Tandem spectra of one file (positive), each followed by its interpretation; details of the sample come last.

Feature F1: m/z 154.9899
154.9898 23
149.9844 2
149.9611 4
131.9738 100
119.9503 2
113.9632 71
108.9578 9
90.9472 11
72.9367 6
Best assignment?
Likely inorganic or metal-containing ion. (p = 0.80). Eluted at 837 s.

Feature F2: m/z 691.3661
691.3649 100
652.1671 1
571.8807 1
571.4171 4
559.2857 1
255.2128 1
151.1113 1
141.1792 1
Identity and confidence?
Small ions: 151.1113 C10H15O+. Formula candidates: C32H60NaO12S+ 0.12. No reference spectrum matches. Eluted at 695 s.

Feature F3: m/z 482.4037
477.1781 4
283.1743 34 = C12H27O7+
263.1055 2
239.1483 10 = C10H23O6+
195.1221 8 = C8H19O5+
177.1116 28
151.0959 5 = C6H15O4+
133.0855 100
130.0857 4
107.0699 7 = C4H11O3+
89.0592 89
85.1007 10 = C6H13+
71.0851 10 = C5H11+
57.0704 4 = C4H9+
Identity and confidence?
C25H56NO7+; most likely C25H52O7 as [M+NH4]+. No structure assigned. Likely class: Organooxygen compounds. (p = 0.88). Eluted at 671 s.
Candidates for C25H52O7 [M+NH4]+, with the chance of each: CCCCCCCCCCCCCOCCOCCOCCOCCOCCOCCO 27% | CCCCCCCCCCCC(C)OCCOCCOCCOCCOCCOCCO (in silico) 8% | none of these 65%

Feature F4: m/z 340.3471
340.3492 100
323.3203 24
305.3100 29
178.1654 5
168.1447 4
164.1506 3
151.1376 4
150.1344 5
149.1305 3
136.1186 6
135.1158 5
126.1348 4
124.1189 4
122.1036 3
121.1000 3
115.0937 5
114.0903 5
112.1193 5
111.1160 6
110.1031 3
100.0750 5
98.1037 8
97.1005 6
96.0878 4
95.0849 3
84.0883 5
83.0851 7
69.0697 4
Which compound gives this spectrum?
Mass differences fit NH3 to 323.3203, H2O + NH3 to 305.3100. Small ions: 111.1160 C8H15+, 100.0750 C5H10NO+, 97.1005 C7H13+, 95.0849 C7H11+, 83.0851 C6H11+, 69.0697 C5H9+. No formula scored well. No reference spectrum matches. Eluted at 690 s.

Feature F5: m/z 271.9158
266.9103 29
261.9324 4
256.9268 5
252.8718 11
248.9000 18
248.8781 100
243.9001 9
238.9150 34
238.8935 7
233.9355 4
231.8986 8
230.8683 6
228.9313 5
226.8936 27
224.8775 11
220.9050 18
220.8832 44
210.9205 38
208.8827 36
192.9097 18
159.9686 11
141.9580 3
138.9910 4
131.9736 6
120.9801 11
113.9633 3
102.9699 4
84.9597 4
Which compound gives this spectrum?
Likely inorganic or metal-containing ion. (p = 0.80). Eluted at 838 s.

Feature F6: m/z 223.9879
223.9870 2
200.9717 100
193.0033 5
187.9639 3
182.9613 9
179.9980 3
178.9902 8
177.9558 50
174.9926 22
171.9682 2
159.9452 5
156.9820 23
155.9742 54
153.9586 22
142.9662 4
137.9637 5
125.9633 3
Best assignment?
Likely inorganic or metal-containing ion. (p = 0.80). Eluted at 842 s.

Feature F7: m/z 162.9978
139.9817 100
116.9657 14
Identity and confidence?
Likely inorganic or metal-containing ion. (p = 0.80). Eluted at 844 s.

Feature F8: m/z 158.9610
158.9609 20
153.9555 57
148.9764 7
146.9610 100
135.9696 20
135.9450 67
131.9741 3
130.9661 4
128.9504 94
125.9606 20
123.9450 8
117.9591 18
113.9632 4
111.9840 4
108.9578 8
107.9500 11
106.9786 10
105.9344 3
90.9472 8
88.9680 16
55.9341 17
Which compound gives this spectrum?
Likely inorganic or metal-containing ion. (p = 0.80). Eluted at 841 s.

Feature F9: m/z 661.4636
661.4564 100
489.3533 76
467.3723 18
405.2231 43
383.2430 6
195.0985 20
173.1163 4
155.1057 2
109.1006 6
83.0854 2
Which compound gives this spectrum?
Small ions: 173.1163 C9H17O3+, 109.1006 C8H13+. Formula candidates: C37H66NaO8+ 0.30. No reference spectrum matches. Eluted at 702 s.

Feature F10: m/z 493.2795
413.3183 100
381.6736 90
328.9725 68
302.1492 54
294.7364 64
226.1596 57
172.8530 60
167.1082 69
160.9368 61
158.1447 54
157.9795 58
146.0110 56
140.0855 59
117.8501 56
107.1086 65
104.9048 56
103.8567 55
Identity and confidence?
Ion formula C22H46NaO8S+; adduct and structure open. This scan alone may not settle the call. Eluted at 686 s.

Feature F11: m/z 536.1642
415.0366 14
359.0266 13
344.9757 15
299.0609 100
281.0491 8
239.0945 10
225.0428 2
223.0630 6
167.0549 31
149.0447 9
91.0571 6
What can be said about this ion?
Likely siloxane background ion. (p = 0.95). Eluted at 758 s.

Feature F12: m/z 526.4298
503.9400 7
501.3380 7
457.6705 8
284.2095 7
283.1760 8
263.2206 12 = C14H31O4+
253.8352 8
217.1057 15 = C10H17O5+
214.8110 7
197.9897 7
177.1121 16
152.0269 7
149.1662 7
133.0854 100
102.0870 8
89.0593 87
85.1012 8 = C6H13+
73.0574 6
62.0701 7
50.0746 7
Best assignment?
[M+NH4]+ of C27H56O8; a weak lead is CCCCCCCCCCCCCOCCOCCOCCOCCOCCOCCOCCO or something close to it. Likely class: Organooxygen compounds. This scan alone may not settle the call. (p = 0.65). Eluted at 673 s.
Candidates for C27H56O8 [M+NH4]+, with the chance of each: CCCCCCCCCCCCCOCCOCCOCCOCCOCCOCCOCCO 65% | CC(C)CCCCCCCCCCOCCOCCOCCOCCOCCOCCOCCO 3% | none of these 32%

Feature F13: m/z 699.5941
620.1077 5
441.0240 4
347.3837 4
289.0492 4
245.8203 4
219.8021 4
177.0215 4 = C6H9O4S+
163.1195 4
139.9406 4
136.1668 4
123.0115 7 = C3H7O3S+
111.1171 5 = C8H15+
110.1368 4
110.1287 4
104.9999 100 = C3H5O2S+
104.9687 4
97.1012 7 = C7H13+
89.0055 4 = C3H5OS+
85.1005 19 = C6H13+
83.0857 7 = C6H11+
77.0054 4 = C2H5OS+
73.0287 8 = C3H5O2+
71.0859 18 = C5H11+
65.9330 4
64.0476 3
Annotation?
C42H83O5S+; most likely C42H82O5S as [M+H]+. No structure assigned. Likely class: Carboxylic acids and derivatives. (p = 0.85). Eluted at 834 s.
Candidates for C42H82O5S [M+H]+, with the chance of each: octadecyl 3-(3-octadecoxy-3-oxopropyl)sulfinylpropanoate, CCCCCCCCCCCCCCCCCCOC(=O)CCS(=O)CCC(=O)OCCCCCCCCCCCCCCCCCC 30% | CC(C)CCCCCCCCCCCCCCCOC(=O)CC[S+]([O-])CCC(=O)OCCCCCCCCCCCCCCCC(C)C (in silico) 3% | none of these 67%

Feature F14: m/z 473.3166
452.7917 3
417.2560 27
384.8686 3
361.1918 100 = C21H30O3P+
305.1287 11 = C17H22O3P+
300.7969 4
286.7178 3
205.8500 3
193.1392 3
177.0339 3
126.8443 3
123.1162 5 = C9H15+
111.0172 3
109.1003 6 = C8H13+
95.0848 5 = C7H11+
53.9195 3
Identity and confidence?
Tentative composition C29H46O3P+. Likely class: Benzene and substituted derivatives. (p = 0.72). Eluted at 676 s.
Candidates for C29H45O3P [M+H]+, with the chance of each: CC(C)(C)c1ccc(OP(C)(=O)Oc2ccc(C(C)(C)C)cc2C(C)(C)C)c(C(C)(C)C)c1 30% | bis(2,4-ditert-butylphenyl) methyl phosphite, COP(Oc1ccc(C(C)(C)C)cc1C(C)(C)C)Oc1ccc(C(C)(C)C)cc1C(C)(C)C 11% | Cc1cc(C(C)(C)C)c(OP(O)Oc2ccc(C(C)(C)C)cc2C(C)(C)C)c(C(C)(C)C)c1 4% | Cc1cc(C(C)(C)C)cc(C(C)(C)C)c1OP(O)Oc1ccc(C(C)(C)C)cc1C(C)(C)C 3% | none of these 52%

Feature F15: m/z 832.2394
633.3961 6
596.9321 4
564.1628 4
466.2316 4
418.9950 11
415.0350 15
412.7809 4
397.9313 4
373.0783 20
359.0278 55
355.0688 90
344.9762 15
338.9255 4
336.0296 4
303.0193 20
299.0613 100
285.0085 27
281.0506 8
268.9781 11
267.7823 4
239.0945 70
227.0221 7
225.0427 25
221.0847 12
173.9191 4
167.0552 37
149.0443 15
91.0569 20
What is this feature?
Likely siloxane background ion. (p = 0.95). Eluted at 803 s.

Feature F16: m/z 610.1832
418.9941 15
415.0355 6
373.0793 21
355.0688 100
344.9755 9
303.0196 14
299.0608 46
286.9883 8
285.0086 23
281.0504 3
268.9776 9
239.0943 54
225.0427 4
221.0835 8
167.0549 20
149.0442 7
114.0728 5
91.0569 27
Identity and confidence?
Likely siloxane background ion. (p = 0.95). Eluted at 817 s.

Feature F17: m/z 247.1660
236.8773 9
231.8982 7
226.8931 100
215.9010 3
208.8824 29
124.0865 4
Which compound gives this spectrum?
Likely inorganic or metal-containing ion. (p = 0.80). Eluted at 837 s.

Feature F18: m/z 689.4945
689.4937 100 = precursor
517.3839 84 = C30H54NaO5+
495.4014 17
461.3265 2
458.4361 2
405.2230 61 = C21H34NaO6+
383.2432 6
195.0985 26 = C9H16NaO3+
173.1169 6 = C9H17O3+
109.1002 7 = C8H13+
95.0853 2
What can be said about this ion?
Tentative composition C39H70NaO8+. Eluted at 734 s.

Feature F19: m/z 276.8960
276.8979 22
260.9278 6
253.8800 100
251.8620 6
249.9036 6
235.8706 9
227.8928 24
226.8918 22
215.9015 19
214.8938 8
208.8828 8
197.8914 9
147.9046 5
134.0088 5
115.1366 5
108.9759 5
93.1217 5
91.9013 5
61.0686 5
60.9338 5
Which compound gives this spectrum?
Likely inorganic or metal-containing ion. (p = 0.80). Eluted at 844 s.

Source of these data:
Source given for the study: environmental samples
Mass spectrometer: LTQ Orbitrap Elite
This injection: material: sea spray aerosol on filter
Dataset: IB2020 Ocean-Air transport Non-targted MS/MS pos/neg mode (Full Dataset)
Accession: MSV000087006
